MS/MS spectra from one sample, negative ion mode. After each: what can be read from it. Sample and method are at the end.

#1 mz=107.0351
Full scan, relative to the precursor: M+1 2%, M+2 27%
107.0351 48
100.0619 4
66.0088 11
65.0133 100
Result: Best ion formula, uncertain: C3H7O4-. Some main peaks are unassigned, so the spectrum may be mixed. Observed at 6.7 min.

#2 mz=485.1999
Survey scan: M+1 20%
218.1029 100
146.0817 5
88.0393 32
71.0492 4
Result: Formula: undetermined. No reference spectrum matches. Observed at 5.9 min.

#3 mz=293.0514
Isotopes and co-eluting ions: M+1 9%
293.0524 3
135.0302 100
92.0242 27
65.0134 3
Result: Candidate ion formulas, none certain: C10H13O10- 0.70. Top candidate: [M-H]- of C10H14O10. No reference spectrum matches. Observed at 7.0 min.

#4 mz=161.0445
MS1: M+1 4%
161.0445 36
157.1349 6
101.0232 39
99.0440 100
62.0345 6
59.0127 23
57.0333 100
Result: Losses from the precursor: C2H4O2 to 101.0232. Formula: undetermined. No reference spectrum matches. Observed at 11.2 min.

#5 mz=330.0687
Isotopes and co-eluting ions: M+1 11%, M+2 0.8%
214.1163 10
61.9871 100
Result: Likely inorganic or metal-containing ion. Observed at 7.5 min.

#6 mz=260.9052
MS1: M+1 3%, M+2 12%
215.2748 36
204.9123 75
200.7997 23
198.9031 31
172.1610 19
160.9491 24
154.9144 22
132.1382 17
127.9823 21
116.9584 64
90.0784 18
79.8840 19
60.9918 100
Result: Likely inorganic or metal-containing ion. Observed at 25.2 min.

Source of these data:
Species: Mus musculus
Acquired on: Thermo Q Exactive HF hybrid Orbitrap
Study design: Neonatal mice were made hyperglycemic with streptozotocin to model phase I retinopathy of prematurity, and retinas at postnatal day 10 were compared with vehicle-injected controls. The study asks how hyperglycemia changes retinal amino acid and metabolite profiles.
Run details: strain: C57BL/6J; treatment: streptozotocin 50 mg/kg/day i.p. P1-P9; method: HILIC; SeQuant ZIC-pHILIC (150 x 2.1mm, 5um); material: Retina; extract: 80% methanol; health: hyperglycemia-associated retinopathy (phase I ROP model); time: postnatal day 10
Study: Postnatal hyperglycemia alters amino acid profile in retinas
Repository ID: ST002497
